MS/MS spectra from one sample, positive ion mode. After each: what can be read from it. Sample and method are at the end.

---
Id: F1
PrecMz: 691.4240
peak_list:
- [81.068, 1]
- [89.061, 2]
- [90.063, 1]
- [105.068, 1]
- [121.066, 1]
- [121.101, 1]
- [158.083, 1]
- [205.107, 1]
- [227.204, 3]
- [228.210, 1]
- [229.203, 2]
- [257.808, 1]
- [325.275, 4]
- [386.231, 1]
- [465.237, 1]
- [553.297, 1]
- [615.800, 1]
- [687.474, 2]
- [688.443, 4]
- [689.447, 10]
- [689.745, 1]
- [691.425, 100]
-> Tentative composition C33H64NaO13+. This ion alone may not settle the call. Elutes at 398 s.

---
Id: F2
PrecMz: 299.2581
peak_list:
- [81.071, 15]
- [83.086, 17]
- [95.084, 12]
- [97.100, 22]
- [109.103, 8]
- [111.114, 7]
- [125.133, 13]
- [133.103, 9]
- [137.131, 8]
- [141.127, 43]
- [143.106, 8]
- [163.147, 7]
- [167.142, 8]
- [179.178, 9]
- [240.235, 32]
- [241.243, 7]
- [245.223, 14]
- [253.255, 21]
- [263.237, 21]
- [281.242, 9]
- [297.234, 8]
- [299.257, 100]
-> The ion is C18H35O3+. This scan alone may not settle the call. Elutes at 398 s.

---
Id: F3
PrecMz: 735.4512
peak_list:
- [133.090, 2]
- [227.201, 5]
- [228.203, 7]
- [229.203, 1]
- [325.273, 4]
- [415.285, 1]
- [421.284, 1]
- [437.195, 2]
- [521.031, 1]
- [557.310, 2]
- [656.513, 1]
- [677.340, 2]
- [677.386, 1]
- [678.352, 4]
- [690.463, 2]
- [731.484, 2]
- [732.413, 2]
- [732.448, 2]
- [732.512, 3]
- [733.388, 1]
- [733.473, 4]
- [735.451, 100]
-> Tentative composition C35H68NaO14+. This ion alone may not settle the call. Elutes at 397 s.

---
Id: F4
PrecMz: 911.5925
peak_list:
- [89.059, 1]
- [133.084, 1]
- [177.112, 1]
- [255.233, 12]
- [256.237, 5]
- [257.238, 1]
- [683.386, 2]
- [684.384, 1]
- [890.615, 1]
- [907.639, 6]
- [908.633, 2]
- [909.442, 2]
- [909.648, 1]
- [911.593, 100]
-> [M+Na]+ of C44H88O17; probably CCCCCCCCCCCCCC(=O)OCCOCCOCCOCCOCCOCCOCCOCCOCCOCCOCCOCCOCCOCCOCCO or a near isomer. Elutes at 407 s.

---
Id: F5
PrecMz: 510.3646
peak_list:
- [89.058, 4]
- [133.086, 12, "C6H13O3+"]
- [177.113, 6]
- [188.102, 3]
- [199.122, 3]
- [211.203, 3]
- [221.149, 3]
- [227.200, 100, "C14H27O2+"]
- [228.202, 13]
- [255.231, 64, "C16H31O2+"]
- [256.234, 13]
- [257.237, 2]
- [315.216, 3]
- [327.196, 2]
- [395.230, 3]
- [447.263, 3]
- [465.335, 3]
- [493.339, 3]
- [501.331, 4]
- [507.298, 9]
- [508.304, 3]
- [510.368, 26, "C25H52NO9+ (precursor)"]
-> Likely formula C25H48O9 ([M+NH4]+, ion C25H52NO9+). This scan alone may not settle the call. Confidence 0.72. Elutes at 404 s.
Ranked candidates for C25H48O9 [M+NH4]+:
- CCCCCCCCCCCC(=O)OCCOCCOCCOCCOCCOCCC(=O)O (0.34)
- CCCCCCCCCCCC(=O)OCCOCCOCCOCCOCCOCC(=O)OC (0.12)
- other (0.54)

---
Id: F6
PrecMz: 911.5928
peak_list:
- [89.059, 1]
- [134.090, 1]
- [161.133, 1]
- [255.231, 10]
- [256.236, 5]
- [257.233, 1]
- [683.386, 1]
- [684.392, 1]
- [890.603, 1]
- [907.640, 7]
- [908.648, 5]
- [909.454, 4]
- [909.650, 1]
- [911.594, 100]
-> [M+Na]+ of C44H88O17; probably CCCCCCCCCCCCCC(=O)OCCOCCOCCOCCOCCOCCOCCOCCOCCOCCOCCOCCOCCOCCOCCO or a near isomer. Elutes at 406 s.

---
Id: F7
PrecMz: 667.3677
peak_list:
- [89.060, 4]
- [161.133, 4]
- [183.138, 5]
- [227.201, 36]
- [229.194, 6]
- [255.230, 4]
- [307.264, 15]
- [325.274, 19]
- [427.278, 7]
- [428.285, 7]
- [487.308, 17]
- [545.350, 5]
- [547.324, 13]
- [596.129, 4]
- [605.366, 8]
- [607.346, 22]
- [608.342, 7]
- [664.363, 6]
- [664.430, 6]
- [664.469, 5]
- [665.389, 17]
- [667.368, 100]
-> Mass differences fit C2H4O2 to 607.346. By mass alone: 161.133 C12H17+, 89.060 C4H9O2+. Elutes at 400 s.

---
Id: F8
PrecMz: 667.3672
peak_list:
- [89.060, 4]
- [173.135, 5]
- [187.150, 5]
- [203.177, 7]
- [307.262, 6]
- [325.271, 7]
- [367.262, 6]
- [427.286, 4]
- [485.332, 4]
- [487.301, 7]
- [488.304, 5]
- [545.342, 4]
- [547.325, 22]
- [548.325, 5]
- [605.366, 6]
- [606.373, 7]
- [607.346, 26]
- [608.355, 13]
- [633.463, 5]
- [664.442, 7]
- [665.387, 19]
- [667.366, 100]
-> Mass differences fit C2H4O2 to 607.346, C6H12O6 to 487.301. By mass alone: 89.060 C4H9O2+. Often a marker: 89.060 (polyethylene glycol unit); isomers are possible. Elutes at 403 s.

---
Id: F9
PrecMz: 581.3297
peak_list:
- [89.059, 7, "C4H9O2+"]
- [133.085, 5, "C6H13O3+"]
- [227.201, 99, "C14H27O2+"]
- [228.204, 15]
- [259.245, 8]
- [325.277, 4]
- [326.282, 5]
- [367.404, 3]
- [401.266, 22, "C25H37O4+"]
- [402.275, 3]
- [445.816, 3]
- [461.284, 16]
- [462.255, 3]
- [462.292, 7]
- [519.333, 8, "C30H47O7+ (loss of CH2O3)"]
- [521.308, 25, "C29H45O8+ (loss of C2H4O2)"]
- [522.308, 10]
- [553.388, 8]
- [578.375, 5]
- [579.347, 16]
- [579.423, 3]
- [581.329, 100, "C31H49O10+ (precursor)"]
-> Tentative composition C31H49O10+. This scan alone may not settle the call. Confidence 0.61. Elutes at 401 s.

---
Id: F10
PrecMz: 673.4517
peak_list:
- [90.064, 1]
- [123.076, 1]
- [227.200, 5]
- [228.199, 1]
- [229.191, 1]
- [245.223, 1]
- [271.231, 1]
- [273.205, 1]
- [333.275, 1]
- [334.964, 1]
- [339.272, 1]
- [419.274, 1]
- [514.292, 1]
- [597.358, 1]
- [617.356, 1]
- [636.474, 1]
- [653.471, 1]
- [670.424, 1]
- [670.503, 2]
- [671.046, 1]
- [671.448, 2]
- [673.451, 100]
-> Tentative composition C36H65O11+. This scan alone may not settle the call. Elutes at 402 s.

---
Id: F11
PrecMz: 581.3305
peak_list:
- [121.100, 3]
- [133.085, 5, "C6H13O3+"]
- [161.133, 2]
- [181.821, 2]
- [205.104, 2]
- [221.138, 2]
- [227.201, 100, "C14H27O2+"]
- [228.203, 17]
- [255.235, 4]
- [265.178, 2]
- [359.281, 3]
- [401.266, 12, "C25H37O4+"]
- [402.264, 5]
- [461.288, 19, "C27H41O6+"]
- [462.289, 5]
- [518.170, 2]
- [521.308, 19, "C29H45O8+ (loss of C2H4O2)"]
- [521.359, 2]
- [522.308, 6]
- [578.356, 3]
- [579.350, 8]
- [581.330, 80, "C31H49O10+ (precursor)"]
-> Tentative composition C31H49O10+. This scan alone may not settle the call. Confidence 0.69. Elutes at 402 s.

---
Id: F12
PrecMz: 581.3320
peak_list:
- [119.090, 4]
- [133.086, 6, "C6H13O3+"]
- [135.115, 3]
- [159.114, 4]
- [177.118, 3]
- [227.201, 73, "C14H27O2+"]
- [228.205, 12]
- [255.235, 4]
- [259.237, 5]
- [307.260, 5]
- [325.272, 7, "C20H37O3+"]
- [326.284, 3]
- [401.264, 6]
- [402.280, 4]
- [461.284, 19]
- [519.330, 4, "C30H47O7+ (loss of CH2O3)"]
- [521.307, 30, "C29H45O8+ (loss of C2H4O2)"]
- [522.311, 8]
- [523.311, 3]
- [578.344, 7]
- [579.346, 15]
- [581.331, 100, "C31H49O10+ (precursor)"]
-> Tentative composition C31H49O10+. This scan alone may not settle the call. Confidence 0.64. Elutes at 403 s.

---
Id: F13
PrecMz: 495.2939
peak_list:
- [93.065, 3]
- [109.101, 3, "C8H13+"]
- [133.970, 3]
- [149.132, 3, "C11H17+"]
- [189.171, 3]
- [215.088, 3, "C8H16NaO5+"]
- [227.202, 3]
- [284.209, 3, "C18H29NaO+•"]
- [315.230, 10, "C19H32NaO2+"]
- [317.164, 3]
- [345.763, 3]
- [375.253, 14, "C23H35O4+"]
- [376.193, 3]
- [376.250, 4]
- [377.222, 4]
- [433.298, 3]
- [435.276, 24, "C25H39O6+ (loss of H5NaO2)"]
- [436.270, 7]
- [457.356, 3]
- [467.961, 3]
- [493.315, 16]
- [495.293, 100, "C25H44NaO8+ (precursor)"]
-> Likely formula C25H44O8 ([M+Na]+, ion C25H44NaO8+). This scan alone may not settle the call. Confidence 0.91. Elutes at 400 s.

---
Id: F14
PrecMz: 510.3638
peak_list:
- [89.061, 3]
- [133.086, 8, "C6H13O3+"]
- [177.109, 4]
- [210.119, 2]
- [211.207, 3]
- [227.200, 100, "C14H27O2+"]
- [228.203, 21]
- [229.205, 2]
- [255.191, 2]
- [255.231, 42, "C16H31O2+"]
- [256.237, 7]
- [257.239, 2]
- [333.188, 2]
- [395.225, 2]
- [465.344, 4, "C24H49O8+ (loss of CH3NO)"]
- [466.338, 2]
- [493.343, 2]
- [500.835, 2]
- [507.296, 5]
- [508.298, 3]
- [508.842, 4]
- [510.363, 38, "C25H52NO9+ (precursor)"]
-> Tentative composition C25H52NO9+. Confidence 0.66. Elutes at 405 s.
Ranked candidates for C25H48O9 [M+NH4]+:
- CCCCCCCCCCCC(=O)OCCOCCOCCOCCOCCOCC(=O)OC (0.42)
- CCCCCCCCCCCC(=O)OCCOCCOCCOCCOCCOCCC(=O)O (0.12)
- other (0.46)

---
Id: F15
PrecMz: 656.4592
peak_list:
- [87.044, 36, "C4H7O2+"]
- [130.060, 3]
- [132.076, 3]
- [142.092, 5]
- [185.130, 4]
- [193.051, 3]
- [219.123, 3]
- [227.200, 100, "C14H27O2+"]
- [228.203, 17]
- [229.205, 3]
- [271.234, 2]
- [285.201, 3]
- [309.297, 3]
- [403.324, 3]
- [417.294, 4]
- [473.326, 5]
- [476.320, 2]
- [593.333, 4]
- [608.121, 3]
- [653.336, 3]
- [653.399, 4]
- [656.459, 67, "C32H66NO12+ (precursor)"]
-> Tentative composition C32H66NO12+. This scan alone may not settle the call. Confidence 0.78. Elutes at 404 s.

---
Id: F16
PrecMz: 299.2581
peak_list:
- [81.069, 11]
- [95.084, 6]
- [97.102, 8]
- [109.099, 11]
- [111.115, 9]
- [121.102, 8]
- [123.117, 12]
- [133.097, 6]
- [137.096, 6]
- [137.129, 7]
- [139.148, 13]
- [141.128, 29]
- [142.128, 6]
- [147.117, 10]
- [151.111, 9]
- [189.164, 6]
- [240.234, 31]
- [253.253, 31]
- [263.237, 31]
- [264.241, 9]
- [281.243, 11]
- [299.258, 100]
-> The ion is C18H35O3+. Elutes at 397 s.

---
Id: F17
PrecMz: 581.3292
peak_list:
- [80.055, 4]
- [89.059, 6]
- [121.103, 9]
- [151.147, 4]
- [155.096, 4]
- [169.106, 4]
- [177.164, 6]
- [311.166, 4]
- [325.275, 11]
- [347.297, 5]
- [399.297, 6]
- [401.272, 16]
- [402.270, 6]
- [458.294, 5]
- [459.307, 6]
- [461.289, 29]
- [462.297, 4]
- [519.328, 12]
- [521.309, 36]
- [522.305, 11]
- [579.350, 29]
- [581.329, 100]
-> Tentative composition C31H49O10+. This scan alone may not settle the call. Elutes at 397 s.

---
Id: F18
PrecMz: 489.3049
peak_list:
- [89.058, 9]
- [107.086, 4, "C8H11+"]
- [123.114, 6]
- [133.087, 5]
- [137.133, 4, "C10H17+"]
- [149.130, 4]
- [163.153, 4]
- [166.091, 8]
- [177.114, 5]
- [177.166, 4]
- [211.208, 8]
- [227.201, 20, "C14H27O2+"]
- [233.227, 11, "C17H29+"]
- [255.231, 94, "C16H31O2+"]
- [256.236, 14]
- [377.222, 6]
- [413.258, 4]
- [486.265, 4]
- [486.292, 5]
- [487.004, 4]
- [487.361, 33]
- [489.304, 100, "C25H45O9+ (precursor)"]
-> Tentative composition C25H45O9+. This spectrum alone may not be enough to confirm it. Confidence 0.76. Elutes at 405 s.

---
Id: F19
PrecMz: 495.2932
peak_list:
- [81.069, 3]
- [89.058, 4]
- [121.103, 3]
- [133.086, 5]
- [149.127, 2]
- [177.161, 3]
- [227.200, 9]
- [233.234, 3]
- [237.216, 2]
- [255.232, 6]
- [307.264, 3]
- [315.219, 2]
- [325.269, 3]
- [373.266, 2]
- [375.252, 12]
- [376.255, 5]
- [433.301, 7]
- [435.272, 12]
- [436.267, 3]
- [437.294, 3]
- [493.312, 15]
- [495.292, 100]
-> Tentative composition C25H44NaO8+. This scan alone may not settle the call. Elutes at 403 s.

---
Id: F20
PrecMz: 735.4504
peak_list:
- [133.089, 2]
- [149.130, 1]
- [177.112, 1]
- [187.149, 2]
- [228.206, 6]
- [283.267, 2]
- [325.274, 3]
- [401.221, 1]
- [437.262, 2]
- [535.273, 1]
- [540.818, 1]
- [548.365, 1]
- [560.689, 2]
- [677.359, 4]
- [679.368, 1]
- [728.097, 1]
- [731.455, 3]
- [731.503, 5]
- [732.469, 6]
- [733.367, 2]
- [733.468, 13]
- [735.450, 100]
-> Tentative composition C35H68NaO14+. This ion alone may not settle the call. Elutes at 396 s.

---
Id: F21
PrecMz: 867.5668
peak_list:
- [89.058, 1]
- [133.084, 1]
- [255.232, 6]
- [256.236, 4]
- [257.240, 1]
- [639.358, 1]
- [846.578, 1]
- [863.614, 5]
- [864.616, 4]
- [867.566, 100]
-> Tentative composition C42H84NaO16+. This ion alone may not settle the call. Elutes at 407 s.

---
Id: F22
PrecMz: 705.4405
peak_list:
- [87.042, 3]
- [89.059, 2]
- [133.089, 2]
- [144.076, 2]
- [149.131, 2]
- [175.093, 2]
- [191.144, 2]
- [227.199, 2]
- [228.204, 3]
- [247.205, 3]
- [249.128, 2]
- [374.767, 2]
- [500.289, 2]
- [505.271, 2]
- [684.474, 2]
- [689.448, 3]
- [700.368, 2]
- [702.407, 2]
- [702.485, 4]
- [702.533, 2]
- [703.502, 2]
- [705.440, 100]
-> Tentative composition C36H65O13+. This scan alone may not settle the call. Elutes at 404 s.

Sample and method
Sample origin: Homo sapiens
Instrument: maXis
Preparation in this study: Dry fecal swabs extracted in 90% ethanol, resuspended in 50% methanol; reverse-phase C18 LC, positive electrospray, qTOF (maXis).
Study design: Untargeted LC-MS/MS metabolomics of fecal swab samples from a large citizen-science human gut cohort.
Clinical group: healthy
Extract: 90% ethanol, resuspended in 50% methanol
Material: feces
Project: AmericanGut3K dataset
